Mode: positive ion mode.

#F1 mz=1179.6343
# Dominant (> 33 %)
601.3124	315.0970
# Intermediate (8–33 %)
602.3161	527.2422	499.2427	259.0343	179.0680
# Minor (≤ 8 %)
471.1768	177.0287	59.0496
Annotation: The ion is C56H102NaO20P2+. This ion alone may not settle the call. Some main peaks are unassigned, so the spectrum may be mixed. RT 8.1 min.

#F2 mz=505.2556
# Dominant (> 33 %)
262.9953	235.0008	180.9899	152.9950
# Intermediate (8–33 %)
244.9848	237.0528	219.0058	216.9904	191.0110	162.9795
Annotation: Formula candidates: C24H42O9P+ (score 0.78, explains 96%). Top candidate: [M+H]+ of C24H41O9P. If C24H42O9P+: peaks explained: 262.9953 C8H8O8P+, 244.9848 C8H6O7P+, 237.0528 C8H14O6P+, 235.0008 C7H8O7P+, 219.0058 C7H8O6P+, 216.9904 C7H6O6P+, 191.0110 C6H8O5P+, 180.9899 C4H6O6P+, 162.9795 C4H4O5P+, 152.9950 C3H6O5P+. RT 8.0 min.

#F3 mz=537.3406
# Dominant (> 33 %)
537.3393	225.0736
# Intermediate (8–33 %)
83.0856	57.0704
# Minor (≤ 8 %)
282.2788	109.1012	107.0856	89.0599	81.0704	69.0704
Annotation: Fragments with one fitting formula: 109.1012 C8H13+, 107.0856 C8H11+, 89.0599 C4H9O2+, 83.0856 C6H11+, 81.0704 C6H9+, 69.0704 C5H9+, 57.0704 C4H9+. RT 8.0 min.

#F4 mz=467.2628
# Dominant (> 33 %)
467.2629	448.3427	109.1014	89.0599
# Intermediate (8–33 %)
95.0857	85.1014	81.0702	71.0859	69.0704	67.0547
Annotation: Fragments with one fitting formula: 109.1014 C8H13+, 95.0857 C7H11+, 89.0599 C4H9O2+, 85.1014 C6H13+, 81.0702 C6H9+, 71.0859 C5H11+, 69.0704 C5H9+, 67.0547 C5H7+. Often a marker: 89.0599 (polyethylene glycol unit); isomers are possible. RT 8.1 min.

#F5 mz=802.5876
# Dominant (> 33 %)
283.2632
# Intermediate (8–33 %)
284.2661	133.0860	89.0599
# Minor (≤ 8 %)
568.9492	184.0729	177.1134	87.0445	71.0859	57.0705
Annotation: Likely CCCCCCCCCCCCCCCC(=O)OCCOCCOCCOCCOCCOCCOCCOCCOCCOCCOCCOCCO or a close isomer (C40H80O14, [M+NH4]+). Likely class: Fatty Acyls. RT 8.1 min.
Structure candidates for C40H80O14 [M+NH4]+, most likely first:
72% CCCCCCCCCCCCCCCC(=O)OCCOCCOCCOCCOCCOCCOCCOCCOCCOCCOCCOCCO
28% not listed
Assigned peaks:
m/z 89.0599 C4H9O2+
m/z 133.0860 C6H13O3+
m/z 283.2632 C18H35O2+

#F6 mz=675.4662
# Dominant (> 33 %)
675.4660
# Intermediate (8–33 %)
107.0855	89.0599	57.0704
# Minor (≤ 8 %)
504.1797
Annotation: [M+Na]+ of C34H68O11; a weak lead is CCCCCCCCCCCCCCCC(=O)OCCOCCOCCOCCOCCOCCOCCOCCOCCO or something close to it. Likely class: Fatty Acyls. This ion alone may not settle the call. RT 8.2 min.
Assigned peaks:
m/z 57.0704 C4H9+
m/z 89.0599 C4H9O2+
m/z 107.0855 C8H11+
m/z 675.4660 C34H68NaO11+ (precursor)

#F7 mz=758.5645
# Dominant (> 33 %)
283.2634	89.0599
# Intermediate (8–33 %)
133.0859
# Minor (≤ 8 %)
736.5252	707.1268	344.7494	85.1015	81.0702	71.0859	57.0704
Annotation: [M+NH4]+ of C38H76O13; a weak lead is CCCCCCCCCCCCCCCC(=O)OCCOCCOCCOCCOCCOCCOCCOCCOCCOCCOCCO or something close to it. RT 8.1 min.
Structure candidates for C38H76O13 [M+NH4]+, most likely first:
66% CCCCCCCCCCCCCCCC(=O)OCCOCCOCCOCCOCCOCCOCCOCCOCCOCCOCCO
34% not listed
Assigned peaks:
m/z 57.0704 C4H9+
m/z 71.0859 C5H11+
m/z 81.0702 C6H9+
m/z 85.1015 C6H13+
m/z 89.0599 C4H9O2+
m/z 133.0859 C6H13O3+
m/z 283.2634 C18H35O2+

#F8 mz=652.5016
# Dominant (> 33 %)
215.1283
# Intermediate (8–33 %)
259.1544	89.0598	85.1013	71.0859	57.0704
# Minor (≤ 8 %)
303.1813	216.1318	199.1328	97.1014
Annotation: Ion formula probably C34H70NO10+. RT 8.0 min.
Assigned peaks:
m/z 57.0704 C4H9+
m/z 71.0859 C5H11+
m/z 85.1013 C6H13+
m/z 97.1014 C7H13+
m/z 199.1328 C11H19O3+
m/z 215.1283 C11H19O4+
m/z 259.1544 C13H23O5+
m/z 303.1813 C15H27O6+

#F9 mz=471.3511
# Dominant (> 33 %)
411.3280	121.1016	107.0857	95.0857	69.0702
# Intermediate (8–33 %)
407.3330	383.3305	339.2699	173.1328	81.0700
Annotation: Fragments with one fitting formula: 173.1328 C13H17+, 107.0857 C8H11+, 95.0857 C7H11+, 81.0700 C6H9+, 69.0702 C5H9+. Formula candidates: C27H51O4S+ (score 0.18, explains 96%). RT 8.0 min.

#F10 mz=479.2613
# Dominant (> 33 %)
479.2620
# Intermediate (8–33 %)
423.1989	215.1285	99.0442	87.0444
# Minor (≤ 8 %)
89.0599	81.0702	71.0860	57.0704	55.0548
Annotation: Ion formula probably C24H40NaO8+. RT 8.1 min.
Assigned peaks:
m/z 55.0548 C4H7+
m/z 57.0704 C4H9+
m/z 71.0860 C5H11+
m/z 81.0702 C6H9+
m/z 87.0444 C4H7O2+
m/z 89.0599 C4H9O2+
m/z 99.0442 C5H7O2+
m/z 215.1285 C11H19O4+
m/z 423.1989 C20H32NaO8+ loss of C4H8
m/z 479.2620 C24H40NaO8+ (precursor)

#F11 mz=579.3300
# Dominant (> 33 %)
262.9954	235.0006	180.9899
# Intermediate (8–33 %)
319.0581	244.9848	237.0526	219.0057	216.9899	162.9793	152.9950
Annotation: Ion formula probably C28H52O10P+. RT 8.0 min.
Assigned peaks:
m/z 152.9950 C3H6O5P+
m/z 162.9793 C4H4O5P+
m/z 180.9899 C4H6O6P+
m/z 216.9899 C7H6O6P+
m/z 219.0057 C7H8O6P+
m/z 235.0006 C7H8O7P+
m/z 237.0526 C8H14O6P+
m/z 244.9848 C8H6O7P+
m/z 262.9954 C8H8O8P+

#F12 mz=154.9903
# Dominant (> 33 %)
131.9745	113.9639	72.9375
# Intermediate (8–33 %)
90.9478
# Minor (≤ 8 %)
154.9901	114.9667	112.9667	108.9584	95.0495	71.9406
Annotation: Likely inorganic or metal-containing ion. RT 8.1 min.

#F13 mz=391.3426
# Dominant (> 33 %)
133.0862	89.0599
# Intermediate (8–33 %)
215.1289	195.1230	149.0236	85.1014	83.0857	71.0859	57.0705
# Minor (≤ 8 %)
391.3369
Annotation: [M+H]+ of C22H46O5; a weak lead is 2-[2-[2-(2-tetradecoxyethoxy)ethoxy]ethoxy]ethanol, CCCCCCCCCCCCCCOCCOCCOCCOCCO or something close to it. Likely class: Organooxygen compounds. RT 8.0 min.
Structure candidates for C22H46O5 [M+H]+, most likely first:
64% 2-[2-[2-(2-tetradecoxyethoxy)ethoxy]ethoxy]ethanol, CCCCCCCCCCCCCCOCCOCCOCCOCCO
36% not listed
Assigned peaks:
m/z 57.0705 C4H9+
m/z 71.0859 C5H11+
m/z 83.0857 C6H11+
m/z 85.1014 C6H13+
m/z 195.1230 C8H19O5+

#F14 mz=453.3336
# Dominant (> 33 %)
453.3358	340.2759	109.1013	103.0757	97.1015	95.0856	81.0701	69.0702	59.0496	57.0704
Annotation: The ion is C30H45O3+. A better scan would help confirm this. RT 8.1 min.
Assigned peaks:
m/z 57.0704 C4H9+
m/z 59.0496 C3H7O+
m/z 69.0702 C5H9+
m/z 81.0701 C6H9+
m/z 95.0856 C7H11+
m/z 97.1015 C7H13+
m/z 103.0757 C5H11O2+
m/z 109.1013 C8H13+
m/z 340.2759 C24H36O+•
m/z 453.3358 C30H45O3+ (precursor)

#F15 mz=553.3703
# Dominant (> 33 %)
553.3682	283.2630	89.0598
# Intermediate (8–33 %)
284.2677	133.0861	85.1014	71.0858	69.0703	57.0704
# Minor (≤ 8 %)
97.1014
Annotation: Fragments with one fitting formula: 133.0861 C6H13O3+, 97.1014 C7H13+, 89.0598 C4H9O2+, 85.1014 C6H13+, 71.0858 C5H11+, 69.0703 C5H9+, 57.0704 C4H9+. Often a marker: 133.0861 (polyethylene glycol unit), 89.0598 (polyethylene glycol unit); isomers are possible. RT 8.2 min.

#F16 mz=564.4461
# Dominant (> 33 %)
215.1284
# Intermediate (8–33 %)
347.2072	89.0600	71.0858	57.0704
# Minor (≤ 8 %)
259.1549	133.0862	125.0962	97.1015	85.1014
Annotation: Likely formula C30H58O8 ([M+NH4]+, ion C30H62NO8+). RT 8.1 min.
Assigned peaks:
m/z 57.0704 C4H9+
m/z 71.0858 C5H11+
m/z 85.1014 C6H13+
m/z 97.1015 C7H13+
m/z 125.0962 C8H13O+
m/z 215.1284 C11H19O4+
m/z 259.1549 C13H23O5+

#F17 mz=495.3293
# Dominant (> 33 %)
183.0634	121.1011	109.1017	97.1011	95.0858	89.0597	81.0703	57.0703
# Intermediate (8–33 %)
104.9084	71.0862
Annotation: Fragments with one fitting formula: 109.1017 C8H13+, 97.1011 C7H13+, 95.0858 C7H11+, 89.0597 C4H9O2+, 81.0703 C6H9+, 71.0862 C5H11+, 57.0703 C4H9+. Often a marker: 89.0597 (polyethylene glycol unit); isomers are possible. RT 8.1 min.

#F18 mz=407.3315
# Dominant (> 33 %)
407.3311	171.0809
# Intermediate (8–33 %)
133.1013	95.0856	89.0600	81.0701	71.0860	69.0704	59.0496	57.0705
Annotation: Ion formula probably C29H43O+. May be an in-source fragment. RT 8.0 min.
Assigned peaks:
m/z 57.0705 C4H9+
m/z 59.0496 C3H7O+
m/z 69.0704 C5H9+
m/z 71.0860 C5H11+
m/z 81.0701 C6H9+
m/z 95.0856 C7H11+
m/z 133.1013 C10H13+
m/z 171.0809 C12H11O+
m/z 407.3311 C29H43O+ (precursor)

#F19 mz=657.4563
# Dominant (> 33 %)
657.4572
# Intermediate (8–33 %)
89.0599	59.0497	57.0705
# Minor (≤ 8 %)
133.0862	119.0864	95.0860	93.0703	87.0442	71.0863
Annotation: Formula candidates: C36H65O10+ (score 0.77, explains 82%). Top candidate: [M+H]+ of C36H64O10. If C36H65O10+: fragments: 119.0864 C9H11+, 95.0860 C7H11+, 93.0703 C7H9+, 87.0442 C4H7O2+, 71.0863 C5H11+, 59.0497 C3H7O+, 57.0705 C4H9+. RT 8.0 min.

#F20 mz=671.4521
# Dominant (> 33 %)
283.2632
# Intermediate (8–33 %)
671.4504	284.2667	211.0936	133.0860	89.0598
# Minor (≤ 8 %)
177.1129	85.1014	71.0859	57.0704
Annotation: Fragments with one fitting formula: 133.0860 C6H13O3+, 89.0598 C4H9O2+. Often a marker: 89.0598 (polyethylene glycol unit); isomers are possible. Formula candidates: C32H69N2O8P2+ (score 0.19, explains 82%). RT 8.1 min.

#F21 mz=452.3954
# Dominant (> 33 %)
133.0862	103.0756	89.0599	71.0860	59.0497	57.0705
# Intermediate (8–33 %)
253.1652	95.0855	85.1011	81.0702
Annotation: Ion formula probably C24H54NO6+. RT 8.0 min.
Structure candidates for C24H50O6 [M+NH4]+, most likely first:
26% CCCCCCCCCCCCCOCCOCCOCCOCCOCCOC
5% CCCCCCCCCCCCCCOCCOCCOCCOCCOCCO
69% not listed
Assigned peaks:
m/z 57.0705 C4H9+
m/z 59.0497 C3H7O+
m/z 71.0860 C5H11+
m/z 81.0702 C6H9+
m/z 85.1011 C6H13+
m/z 95.0855 C7H11+
m/z 103.0756 C5H11O2+
m/z 253.1652 C11H25O6+

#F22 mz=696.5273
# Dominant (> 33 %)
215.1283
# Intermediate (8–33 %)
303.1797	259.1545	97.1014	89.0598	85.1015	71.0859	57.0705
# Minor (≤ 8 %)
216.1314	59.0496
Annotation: Likely formula C36H70O11 ([M+NH4]+, ion C36H74NO11+). RT 7.9 min.
Structure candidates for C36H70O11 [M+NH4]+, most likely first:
12% CCCCCCCCCCCCCOCCOCCOCCOCCOCCOCCOCCOC(=O)CCCCCCCC(=O)O (in silico)
88% not listed
Assigned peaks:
m/z 57.0705 C4H9+
m/z 59.0496 C3H7O+
m/z 71.0859 C5H11+
m/z 85.1015 C6H13+
m/z 89.0598 C4H9O2+
m/z 97.1014 C7H13+
m/z 215.1283 C11H19O4+
m/z 259.1545 C13H23O5+
m/z 303.1797 C15H27O6+

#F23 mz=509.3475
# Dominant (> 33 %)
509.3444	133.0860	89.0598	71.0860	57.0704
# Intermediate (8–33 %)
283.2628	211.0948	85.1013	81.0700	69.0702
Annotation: Likely formula C27H50O7 ([M+Na]+, ion C27H50NaO7+). RT 8.2 min.
Assigned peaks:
m/z 57.0704 C4H9+
m/z 69.0702 C5H9+
m/z 71.0860 C5H11+
m/z 81.0700 C6H9+
m/z 85.1013 C6H13+
m/z 211.0948 C9H16NaO4+
m/z 283.2628 C18H35O2+
m/z 509.3444 C27H50NaO7+ (precursor)

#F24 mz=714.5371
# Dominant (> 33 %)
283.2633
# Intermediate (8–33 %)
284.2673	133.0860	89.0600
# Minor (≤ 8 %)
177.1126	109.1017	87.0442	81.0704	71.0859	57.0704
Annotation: Likely CCCCCCCCCCCCCCCC(=O)OCCOCCOCCOCCOCCOCCOCCOCCOCCOCCO or a close isomer (C36H72O12, [M+NH4]+). RT 8.1 min.
Structure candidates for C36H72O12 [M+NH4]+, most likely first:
73% CCCCCCCCCCCCCCCC(=O)OCCOCCOCCOCCOCCOCCOCCOCCOCCOCCO
27% not listed
Assigned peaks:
m/z 89.0600 C4H9O2+
m/z 133.0860 C6H13O3+
m/z 283.2633 C18H35O2+

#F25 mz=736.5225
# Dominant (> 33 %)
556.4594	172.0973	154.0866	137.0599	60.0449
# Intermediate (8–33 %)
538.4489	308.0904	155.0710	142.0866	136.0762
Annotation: Ion formula probably C38H74NO12+. RT 8.1 min.
Assigned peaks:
m/z 60.0449 C2H6NO+
m/z 136.0762 C8H10NO+
m/z 137.0599 C8H9O2+
m/z 142.0866 C7H12NO2+
m/z 154.0866 C8H12NO2+
m/z 155.0710 C8H11O3+
m/z 172.0973 C8H14NO3+
m/z 308.0904 C15H16O7+•
m/z 538.4489 C32H60NO5+
m/z 556.4594 C32H62NO6+

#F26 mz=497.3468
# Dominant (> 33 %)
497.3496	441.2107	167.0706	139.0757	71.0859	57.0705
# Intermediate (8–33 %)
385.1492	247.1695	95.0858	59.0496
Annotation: Fragments with one fitting formula: 95.0858 C7H11+, 71.0859 C5H11+, 59.0496 C3H7O+, 57.0705 C4H9+. RT 8.0 min.

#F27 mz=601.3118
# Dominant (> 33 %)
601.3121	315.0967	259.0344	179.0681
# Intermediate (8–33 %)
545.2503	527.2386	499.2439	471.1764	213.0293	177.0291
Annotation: Likely formula C28H51O10P ([M+Na]+, ion C28H51NaO10P+). RT 8.0 min.
Assigned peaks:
m/z 177.0291 C4H11NaO4P+
m/z 179.0681 C8H12NaO3+
m/z 213.0293 C7H11NaO4P+
m/z 259.0344 C8H13NaO6P+
m/z 315.0967 C12H21NaO6P+
m/z 471.1764 C20H33NaO9P+
m/z 527.2386 C24H41NaO9P+ loss of C4H10O
m/z 545.2503 C24H43NaO10P+ loss of C4H8
m/z 601.3121 C28H51NaO10P+ (precursor)

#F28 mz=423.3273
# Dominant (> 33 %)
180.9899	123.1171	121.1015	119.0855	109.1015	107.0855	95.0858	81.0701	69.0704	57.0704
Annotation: Fragments with one fitting formula: 123.1171 C9H15+, 119.0855 C9H11+, 109.1015 C8H13+, 107.0855 C8H11+, 95.0858 C7H11+, 81.0701 C6H9+, 69.0704 C5H9+, 57.0704 C4H9+. RT 8.2 min.

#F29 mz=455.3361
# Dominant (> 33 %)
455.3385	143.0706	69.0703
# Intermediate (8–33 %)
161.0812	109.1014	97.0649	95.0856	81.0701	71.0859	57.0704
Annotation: Formula candidates: C26H47O6+ (score 0.89, explains 100%). Top candidate: [M+H]+ of C26H46O6. If C26H47O6+: fragment formulas: 161.0812 C7H13O4+, 143.0706 C7H11O3+, 109.1014 C8H13+, 97.0649 C6H9O+, 95.0856 C7H11+, 81.0701 C6H9+, 71.0859 C5H11+, 69.0703 C5H9+, 57.0704 C4H9+. RT 8.2 min.

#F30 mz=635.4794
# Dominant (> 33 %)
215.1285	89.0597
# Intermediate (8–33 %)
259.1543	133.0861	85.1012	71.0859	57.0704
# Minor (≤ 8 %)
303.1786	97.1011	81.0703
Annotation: Fragments with one fitting formula: 133.0861 C6H13O3+, 97.1011 C7H13+, 89.0597 C4H9O2+, 85.1012 C6H13+, 81.0703 C6H9+, 71.0859 C5H11+, 57.0704 C4H9+. Often a marker: 133.0861 (polyethylene glycol unit), 89.0597 (polyethylene glycol unit); isomers are possible. RT 8.1 min.

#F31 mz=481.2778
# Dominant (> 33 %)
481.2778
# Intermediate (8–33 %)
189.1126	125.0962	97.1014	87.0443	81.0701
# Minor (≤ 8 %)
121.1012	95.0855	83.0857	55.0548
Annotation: Likely formula C24H42O8 ([M+Na]+, ion C24H42NaO8+). Likely class: Carboxylic acids and derivatives. This ion alone may not settle the call. RT 8.1 min.
Assigned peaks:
m/z 55.0548 C4H7+
m/z 81.0701 C6H9+
m/z 83.0857 C6H11+
m/z 87.0443 C4H7O2+
m/z 95.0855 C7H11+
m/z 97.1014 C7H13+
m/z 125.0962 C8H13O+
m/z 189.1126 C9H17O4+
m/z 481.2778 C24H42NaO8+ (precursor)

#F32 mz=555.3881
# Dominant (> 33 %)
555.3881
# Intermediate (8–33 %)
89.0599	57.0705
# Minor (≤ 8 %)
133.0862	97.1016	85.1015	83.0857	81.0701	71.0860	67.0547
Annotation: Formula candidates: C31H55O8+ (score 0.73, explains 78%). Top candidate: [M+H]+ of C31H54O8. If C31H55O8+: peaks explained: 97.1016 C7H13+, 85.1015 C6H13+, 83.0857 C6H11+, 81.0701 C6H9+, 71.0860 C5H11+, 67.0547 C5H7+, 57.0705 C4H9+. RT 8.0 min.

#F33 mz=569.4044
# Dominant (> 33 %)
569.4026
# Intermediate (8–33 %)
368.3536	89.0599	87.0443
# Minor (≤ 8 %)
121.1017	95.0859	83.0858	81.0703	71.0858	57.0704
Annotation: Ion formula probably C30H58NaO8+. This ion alone may not settle the call. RT 8.0 min.
Assigned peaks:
m/z 57.0704 C4H9+
m/z 71.0858 C5H11+
m/z 81.0703 C6H9+
m/z 83.0858 C6H11+
m/z 87.0443 C4H7O2+
m/z 95.0859 C7H11+
m/z 569.4026 C30H58NaO8+ (precursor)

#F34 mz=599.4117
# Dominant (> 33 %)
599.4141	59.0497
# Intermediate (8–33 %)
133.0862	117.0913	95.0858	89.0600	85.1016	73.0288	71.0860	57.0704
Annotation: Fragments with one fitting formula: 133.0862 C6H13O3+, 117.0913 C6H13O2+, 95.0858 C7H11+, 89.0600 C4H9O2+, 85.1016 C6H13+, 73.0288 C3H5O2+, 71.0860 C5H11+, 59.0497 C3H7O+, 57.0704 C4H9+. Often a marker: 133.0862 (polyethylene glycol unit), 89.0600 (polyethylene glycol unit); isomers are possible. RT 8.0 min.

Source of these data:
Sample origin: Homo sapiens
Instrument: Q Exactive
Preparation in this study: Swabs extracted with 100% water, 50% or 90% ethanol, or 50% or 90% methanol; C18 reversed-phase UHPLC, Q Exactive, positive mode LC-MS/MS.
Method: C18 RP-UHPLC Q Exactive positive
Extract: 90% ethanol
Swab type: S3
Material: feces
Dataset: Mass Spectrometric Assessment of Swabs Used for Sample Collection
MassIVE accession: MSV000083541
